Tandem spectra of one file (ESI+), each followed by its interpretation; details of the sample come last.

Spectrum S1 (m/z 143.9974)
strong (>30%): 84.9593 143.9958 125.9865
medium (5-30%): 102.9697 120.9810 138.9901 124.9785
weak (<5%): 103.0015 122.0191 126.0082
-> Likely inorganic or metal-containing ion. Eluted at 10.0 min.

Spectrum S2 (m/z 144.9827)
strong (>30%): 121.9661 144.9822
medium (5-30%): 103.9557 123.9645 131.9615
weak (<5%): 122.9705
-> Probably not a sample metabolite as such: chromium adduct ion, CrC2H7NO3+. Eluted at 9.9 min.

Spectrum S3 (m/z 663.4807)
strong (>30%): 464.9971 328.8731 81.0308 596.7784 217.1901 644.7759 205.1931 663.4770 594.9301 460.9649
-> Ion formula probably C37H68NaO8+. This ion alone may not settle the call. Much of the strong signal is not assigned to this ion. Eluted at 9.6 min.

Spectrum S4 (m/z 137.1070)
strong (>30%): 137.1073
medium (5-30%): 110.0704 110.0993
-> Ion formula probably C8H13N2+. A better scan would help confirm this. Eluted at 9.7 min.

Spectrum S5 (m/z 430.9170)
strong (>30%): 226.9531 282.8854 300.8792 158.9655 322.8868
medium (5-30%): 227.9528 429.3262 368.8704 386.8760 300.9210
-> Likely inorganic or metal-containing ion. A better scan would help confirm this. Eluted at 9.9 min.

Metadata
Species: Homo sapiens
MS platform: maXis
Extract: ethanol-water 1:1
Method: C18 reverse phase, ESI positive, maXis
Clinical group: healthy
Material: facial skin swab
Project: Shiseido skin samples
Keywords: skin, beauty products
